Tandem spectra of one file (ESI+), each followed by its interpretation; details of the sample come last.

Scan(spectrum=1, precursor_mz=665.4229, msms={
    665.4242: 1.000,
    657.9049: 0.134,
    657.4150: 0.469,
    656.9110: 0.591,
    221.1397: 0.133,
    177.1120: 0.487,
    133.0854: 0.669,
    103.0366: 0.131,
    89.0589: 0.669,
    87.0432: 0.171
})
Best ion formula, uncertain: C32H66KO11+. This scan alone may not settle the call. Retention time: 220 s.
Peaks: 87.0432 C4H7O2+ | 89.0589 C4H9O2+ | 133.0854 C6H13O3+ | 177.1120 C8H17O4+ | 665.4242 C32H66KO11+ precursor
Candidates for C32H66O11 [M+K]+, with the chance of each: CCCCCCCCCCCCOCCOCCOCCOCCOCCOCCOCCOCCOCCOCCO: 0.24 | not listed: 0.76

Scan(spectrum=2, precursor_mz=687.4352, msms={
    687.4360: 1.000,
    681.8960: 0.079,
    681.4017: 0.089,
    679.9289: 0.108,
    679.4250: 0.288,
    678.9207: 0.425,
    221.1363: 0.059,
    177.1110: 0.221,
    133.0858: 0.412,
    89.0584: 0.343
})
Low-mass fragments fit 133.0858 C6H13O3+, 89.0584 C4H9O2+. No formula scored well. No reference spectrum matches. Retention time: 221 s.

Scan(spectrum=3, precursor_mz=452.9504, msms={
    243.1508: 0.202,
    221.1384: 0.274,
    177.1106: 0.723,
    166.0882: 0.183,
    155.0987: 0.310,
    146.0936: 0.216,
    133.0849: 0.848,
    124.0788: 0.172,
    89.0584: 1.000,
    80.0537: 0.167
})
Low-mass fragments fit 89.0584 C4H9O2+. Formula candidates: C12H17BrCl2KN4O3+ (59% of fragment height). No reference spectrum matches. Retention time: 221 s.

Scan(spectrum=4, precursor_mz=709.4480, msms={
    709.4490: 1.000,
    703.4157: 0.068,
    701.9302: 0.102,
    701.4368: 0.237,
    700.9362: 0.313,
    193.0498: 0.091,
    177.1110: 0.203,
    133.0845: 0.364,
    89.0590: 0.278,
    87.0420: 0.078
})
Best ion formula, uncertain: C34H65N2O13+. This ion alone may not settle the call. Retention time: 222 s.

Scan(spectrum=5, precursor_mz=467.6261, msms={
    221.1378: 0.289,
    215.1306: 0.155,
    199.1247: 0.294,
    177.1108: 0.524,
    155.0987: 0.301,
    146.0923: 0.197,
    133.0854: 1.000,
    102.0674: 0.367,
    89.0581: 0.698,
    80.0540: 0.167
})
Low-mass fragments fit 89.0581 C4H9O2+. No formula scored well. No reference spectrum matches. Retention time: 223 s.

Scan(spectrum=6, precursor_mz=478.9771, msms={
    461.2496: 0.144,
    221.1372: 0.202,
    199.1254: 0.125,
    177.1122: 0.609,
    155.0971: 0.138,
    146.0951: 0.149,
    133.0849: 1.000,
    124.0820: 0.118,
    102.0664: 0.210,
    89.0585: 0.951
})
Low-mass fragments fit 146.0951 C10H12N+, 89.0585 C4H9O2+. No formula scored well. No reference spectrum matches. Retention time: 223 s.

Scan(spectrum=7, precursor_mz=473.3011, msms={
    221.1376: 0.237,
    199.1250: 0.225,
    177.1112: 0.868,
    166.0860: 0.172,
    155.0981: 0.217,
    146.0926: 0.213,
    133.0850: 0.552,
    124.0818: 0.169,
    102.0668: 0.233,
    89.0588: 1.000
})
Low-mass fragments fit 89.0588 C4H9O2+. No formula scored well. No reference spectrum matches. Retention time: 223 s.

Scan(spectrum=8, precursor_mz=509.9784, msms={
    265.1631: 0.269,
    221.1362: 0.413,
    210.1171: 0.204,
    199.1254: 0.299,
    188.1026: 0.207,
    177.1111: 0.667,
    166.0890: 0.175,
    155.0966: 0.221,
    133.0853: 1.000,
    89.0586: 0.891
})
Low-mass fragments fit 89.0586 C4H9O2+. No formula scored well. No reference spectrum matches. Retention time: 225 s.

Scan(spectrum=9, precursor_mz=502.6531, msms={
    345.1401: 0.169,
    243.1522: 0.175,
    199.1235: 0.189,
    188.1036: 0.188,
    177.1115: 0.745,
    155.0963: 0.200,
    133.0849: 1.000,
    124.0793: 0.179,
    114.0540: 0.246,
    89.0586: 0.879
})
Low-mass fragments fit 114.0540 C5H8NO2+, 89.0586 C4H9O2+. No formula scored well. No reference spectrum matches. Retention time: 225 s.

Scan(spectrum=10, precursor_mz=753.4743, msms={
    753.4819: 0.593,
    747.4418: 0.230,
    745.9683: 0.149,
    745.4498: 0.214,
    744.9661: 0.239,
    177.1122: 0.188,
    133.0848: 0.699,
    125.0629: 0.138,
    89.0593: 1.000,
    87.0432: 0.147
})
Low-mass fragments fit 89.0593 C4H9O2+, 87.0432 C4H7O2+. No formula scored well. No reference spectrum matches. Retention time: 226 s.

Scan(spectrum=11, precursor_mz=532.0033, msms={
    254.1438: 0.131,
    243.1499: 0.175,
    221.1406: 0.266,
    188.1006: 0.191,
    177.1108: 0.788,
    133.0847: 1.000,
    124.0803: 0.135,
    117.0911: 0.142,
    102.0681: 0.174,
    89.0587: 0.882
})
Low-mass fragments fit 117.0911 C6H13O2+, 89.0587 C4H9O2+. No formula scored well. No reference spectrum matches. Retention time: 227 s.

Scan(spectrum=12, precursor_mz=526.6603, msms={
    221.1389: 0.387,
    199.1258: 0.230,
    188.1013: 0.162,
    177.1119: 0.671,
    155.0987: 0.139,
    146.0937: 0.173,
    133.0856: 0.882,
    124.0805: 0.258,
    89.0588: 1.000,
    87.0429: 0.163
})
Low-mass fragments fit 133.0856 C6H13O3+, 89.0588 C4H9O2+, 87.0429 C4H7O2+. No formula scored well. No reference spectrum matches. Retention time: 228 s.

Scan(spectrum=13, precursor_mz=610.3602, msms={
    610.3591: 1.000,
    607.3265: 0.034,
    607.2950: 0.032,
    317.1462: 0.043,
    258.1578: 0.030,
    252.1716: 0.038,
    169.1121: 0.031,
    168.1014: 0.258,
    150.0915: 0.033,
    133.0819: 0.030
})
Likely formula C33H47N5O6 ([M+H]+, ion C33H48N5O6+). This scan alone may not settle the call. Retention time: 228 s.
Peaks: 150.0915 C9H12NO+ | 168.1014 C9H14NO2+ | 252.1716 C18H22N+ | 258.1578 C15H20N3O+ | 610.3591 C33H48N5O6+ precursor

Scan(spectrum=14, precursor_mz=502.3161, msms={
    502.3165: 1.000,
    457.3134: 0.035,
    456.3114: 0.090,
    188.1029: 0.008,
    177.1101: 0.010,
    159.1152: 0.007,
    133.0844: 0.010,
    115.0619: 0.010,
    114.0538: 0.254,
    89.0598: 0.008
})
Best ion formula, uncertain: C29H44NO6+. Retention time: 230 s.
Peaks: 114.0538 C5H8NO2+ | 502.3165 C29H44NO6+ precursor

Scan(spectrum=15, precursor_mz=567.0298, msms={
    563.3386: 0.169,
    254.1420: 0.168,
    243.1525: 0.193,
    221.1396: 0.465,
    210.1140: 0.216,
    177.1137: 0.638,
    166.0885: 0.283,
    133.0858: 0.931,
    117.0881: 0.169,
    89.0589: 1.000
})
Low-mass fragments fit 133.0858 C6H13O3+, 89.0589 C4H9O2+. No formula scored well. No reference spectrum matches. Retention time: 230 s.

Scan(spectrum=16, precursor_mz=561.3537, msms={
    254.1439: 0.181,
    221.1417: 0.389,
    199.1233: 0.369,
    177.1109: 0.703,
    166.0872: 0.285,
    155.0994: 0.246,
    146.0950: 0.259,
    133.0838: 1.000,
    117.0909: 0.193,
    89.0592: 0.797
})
Low-mass fragments fit 146.0950 C10H12N+, 117.0909 C6H13O2+, 89.0592 C4H9O2+. No formula scored well. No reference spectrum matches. Retention time: 230 s.

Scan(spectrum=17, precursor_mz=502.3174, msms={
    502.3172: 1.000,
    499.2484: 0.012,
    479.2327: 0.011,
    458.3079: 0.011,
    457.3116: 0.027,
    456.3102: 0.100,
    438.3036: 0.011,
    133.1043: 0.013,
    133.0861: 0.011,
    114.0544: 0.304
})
Best ion formula, uncertain: C29H44NO6+. This scan alone may not settle the call. Retention time: 231 s.
Peaks: 114.0544 C5H8NO2+ | 456.3102 C28H42NO4+ (loss of CH2O2) | 502.3172 C29H44NO6+ precursor

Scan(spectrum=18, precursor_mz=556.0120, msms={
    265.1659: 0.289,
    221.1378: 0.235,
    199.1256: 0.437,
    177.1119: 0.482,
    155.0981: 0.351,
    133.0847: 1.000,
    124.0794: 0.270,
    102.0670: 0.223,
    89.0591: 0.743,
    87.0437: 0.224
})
Low-mass fragments fit 89.0591 C4H9O2+, 87.0437 C4H7O2+. No formula scored well. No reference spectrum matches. Retention time: 231 s.

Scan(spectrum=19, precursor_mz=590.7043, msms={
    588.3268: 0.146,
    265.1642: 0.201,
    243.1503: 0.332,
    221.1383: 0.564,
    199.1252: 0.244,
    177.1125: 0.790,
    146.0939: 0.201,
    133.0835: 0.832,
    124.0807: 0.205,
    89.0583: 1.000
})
Low-mass fragments fit 89.0583 C4H9O2+. No formula scored well. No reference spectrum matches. Retention time: 233 s.

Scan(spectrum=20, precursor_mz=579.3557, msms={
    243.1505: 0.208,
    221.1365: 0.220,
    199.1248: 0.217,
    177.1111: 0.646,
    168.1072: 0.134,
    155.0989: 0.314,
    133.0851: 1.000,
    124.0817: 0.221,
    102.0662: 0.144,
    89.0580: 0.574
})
Best ion formula, uncertain: C32H51O9+. This scan alone may not settle the call. Retention time: 233 s.

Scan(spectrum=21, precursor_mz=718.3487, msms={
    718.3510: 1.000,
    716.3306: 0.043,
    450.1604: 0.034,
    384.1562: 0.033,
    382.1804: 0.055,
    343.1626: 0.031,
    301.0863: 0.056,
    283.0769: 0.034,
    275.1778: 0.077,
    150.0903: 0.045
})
Formula candidates: C43H48N3O7+ (95% of fragment height). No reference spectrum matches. Retention time: 234 s.

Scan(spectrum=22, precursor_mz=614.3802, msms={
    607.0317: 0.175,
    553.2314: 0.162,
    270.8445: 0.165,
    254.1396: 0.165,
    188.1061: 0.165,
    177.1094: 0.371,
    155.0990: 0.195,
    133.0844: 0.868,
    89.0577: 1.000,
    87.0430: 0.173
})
Best ion formula, uncertain: C32H57NO8P+. This scan alone may not settle the call. Retention time: 236 s.

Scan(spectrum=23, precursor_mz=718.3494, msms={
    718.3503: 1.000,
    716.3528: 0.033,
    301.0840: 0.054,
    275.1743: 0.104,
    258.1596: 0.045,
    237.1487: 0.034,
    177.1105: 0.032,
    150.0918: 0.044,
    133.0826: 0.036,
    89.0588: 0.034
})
Low-mass fragments fit 89.0588 C4H9O2+. No formula scored well. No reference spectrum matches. Retention time: 236 s.

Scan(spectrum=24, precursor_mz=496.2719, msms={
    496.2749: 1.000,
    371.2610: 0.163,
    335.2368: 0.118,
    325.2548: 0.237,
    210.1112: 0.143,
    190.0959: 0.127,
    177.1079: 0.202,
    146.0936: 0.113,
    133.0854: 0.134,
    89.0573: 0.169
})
No formula scored well. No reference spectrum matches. Retention time: 237 s.

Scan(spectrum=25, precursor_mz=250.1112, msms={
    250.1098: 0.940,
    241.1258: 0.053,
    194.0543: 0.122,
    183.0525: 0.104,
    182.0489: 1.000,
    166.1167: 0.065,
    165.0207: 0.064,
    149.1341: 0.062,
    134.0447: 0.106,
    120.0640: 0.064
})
Best ion formula, uncertain: C11H16N5S+. This scan alone may not settle the call. Retention time: 237 s.
Peaks: 134.0447 C5H4N5+ (loss of C6H12S) | 182.0489 C6H8N5S+ (loss of C5H8) | 250.1098 C11H16N5S+ precursor
Candidates for C11H15N5S [M+H]+, with the chance of each: N-(3-methylbut-2-enyl)-2-methylsulfanyl-7H-purin-6-amine, CSc1nc(NCC=C(C)C)c2[nH]cnc2n1: 0.17 | not listed: 0.83

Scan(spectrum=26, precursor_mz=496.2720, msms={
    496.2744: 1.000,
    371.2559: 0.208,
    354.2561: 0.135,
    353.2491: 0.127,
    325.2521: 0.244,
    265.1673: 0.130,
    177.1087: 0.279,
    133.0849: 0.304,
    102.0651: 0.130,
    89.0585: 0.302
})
Low-mass fragments fit 102.0651 C3H8N3O+, 89.0585 C4H9O2+. No formula scored well. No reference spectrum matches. Retention time: 238 s.

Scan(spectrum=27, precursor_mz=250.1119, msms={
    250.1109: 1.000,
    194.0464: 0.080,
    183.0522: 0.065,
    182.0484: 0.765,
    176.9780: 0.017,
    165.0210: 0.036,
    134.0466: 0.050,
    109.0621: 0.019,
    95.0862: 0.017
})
Likely formula C11H15N5S ([M+H]+, ion C11H16N5S+). This scan alone may not settle the call. Retention time: 239 s.
Peaks: 165.0210 C6H5N4S+ (loss of C5H11N) | 182.0484 C6H8N5S+ (loss of C5H8) | 250.1109 C11H16N5S+ precursor
Candidates for C11H15N5S [M+H]+, with the chance of each: N-(3-methylbut-2-enyl)-2-methylsulfanyl-7H-purin-6-amine, CSc1nc(NCC=C(C)C)c2[nH]cnc2n1: 0.17 | not listed: 0.83

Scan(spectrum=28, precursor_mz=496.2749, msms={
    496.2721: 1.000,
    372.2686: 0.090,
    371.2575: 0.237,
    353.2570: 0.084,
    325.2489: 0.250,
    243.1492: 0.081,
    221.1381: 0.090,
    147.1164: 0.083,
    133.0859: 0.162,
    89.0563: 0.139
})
Best ion formula, uncertain: C26H42NO6S+. This scan alone may not settle the call. Retention time: 239 s.
Peaks: 147.1164 C11H15+ | 325.2489 C23H33O+ (loss of C3H9NO5S) | 372.2686 C24H38NS+ (loss of C2H4O6) | 496.2721 C26H42NO6S+ precursor

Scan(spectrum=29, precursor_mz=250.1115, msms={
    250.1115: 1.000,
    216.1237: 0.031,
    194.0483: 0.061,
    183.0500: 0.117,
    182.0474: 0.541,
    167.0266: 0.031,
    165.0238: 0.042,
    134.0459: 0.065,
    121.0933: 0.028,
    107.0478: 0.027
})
Likely formula C11H15N5S ([M+H]+, ion C11H16N5S+). This scan alone may not settle the call. Retention time: 240 s.
Peaks: 134.0459 C5H4N5+ (loss of C6H12S) | 182.0474 C6H8N5S+ (loss of C5H8) | 194.0483 C7H8N5S+ (loss of C4H8) | 216.1237 C11H14N5+ (loss of H2S) | 250.1115 C11H16N5S+ precursor
Candidates for C11H15N5S [M+H]+, with the chance of each: N-(3-methylbut-2-enyl)-2-methylsulfanyl-7H-purin-6-amine, CSc1nc(NCC=C(C)C)c2[nH]cnc2n1: 0.17 | not listed: 0.83

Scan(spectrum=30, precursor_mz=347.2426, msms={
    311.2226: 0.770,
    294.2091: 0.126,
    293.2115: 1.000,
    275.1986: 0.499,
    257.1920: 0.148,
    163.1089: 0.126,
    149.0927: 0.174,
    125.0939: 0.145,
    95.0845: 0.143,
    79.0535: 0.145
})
Best ion formula, uncertain: C18H35O6+. This scan alone may not settle the call. Retention time: 241 s.

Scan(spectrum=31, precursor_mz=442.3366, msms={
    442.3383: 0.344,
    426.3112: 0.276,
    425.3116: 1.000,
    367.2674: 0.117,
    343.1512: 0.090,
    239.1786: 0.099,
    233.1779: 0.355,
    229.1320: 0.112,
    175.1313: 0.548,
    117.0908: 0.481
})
Best ion formula, uncertain: C21H48NO8+. This scan alone may not settle the call. Retention time: 242 s.

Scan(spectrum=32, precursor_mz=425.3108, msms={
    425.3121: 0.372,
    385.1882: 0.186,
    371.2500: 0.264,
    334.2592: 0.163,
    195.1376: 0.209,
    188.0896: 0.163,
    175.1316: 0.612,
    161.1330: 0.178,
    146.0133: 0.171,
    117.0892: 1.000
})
Likely PPG (7), CC(O)COC(C)COC(C)COC(C)COC(C)COC(C)COC(C)CO or a close isomer (C21H44O8, [M+H]+). Retention time: 242 s.

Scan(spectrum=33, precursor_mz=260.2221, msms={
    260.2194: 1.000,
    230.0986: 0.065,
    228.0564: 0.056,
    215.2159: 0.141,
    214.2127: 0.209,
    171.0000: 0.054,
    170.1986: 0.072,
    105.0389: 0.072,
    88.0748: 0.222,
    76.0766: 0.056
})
Likely formula C14H29NO3 ([M+H]+, ion C14H30NO3+). Retention time: 242 s.

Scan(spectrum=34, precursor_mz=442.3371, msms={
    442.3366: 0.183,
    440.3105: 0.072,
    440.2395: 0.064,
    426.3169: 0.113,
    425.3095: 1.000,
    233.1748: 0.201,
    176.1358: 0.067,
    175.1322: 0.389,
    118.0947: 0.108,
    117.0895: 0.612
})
Tentatively PPG (7), CC(O)COC(C)COC(C)COC(C)COC(C)COC(C)COC(C)CO or a related isomer (C21H44O8, [M+NH4]+). Class: Organooxygen compounds. Retention time: 243 s.
Peaks: 117.0895 C6H13O2+ | 175.1322 C9H19O3+ | 233.1748 C12H25O4+ | 425.3095 C21H45O8+ (loss of NH3) | 442.3366 C21H48NO8+ precursor
Candidates for C21H44O8 [M+NH4]+, with the chance of each: PPG (7), CC(O)COC(C)COC(C)COC(C)COC(C)COC(C)COC(C)CO: 0.22 | OCCCOCCCOCCCOCCCOCCCOCCCOCCCO: 0.10 | CC(O)COCC(C)OCC(C)OCC(C)OCC(C)OCC(C)OCC(C)O: 0.05 | not listed: 0.63

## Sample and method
Organism or sample type: Homo sapiens
Acquired on: maXis
Study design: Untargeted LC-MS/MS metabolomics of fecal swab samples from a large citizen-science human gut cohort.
Clinical group: unhealthy (not otherwise specified)
Extract: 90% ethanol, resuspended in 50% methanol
Material: feces
Project: AmericanGut3K dataset
Repository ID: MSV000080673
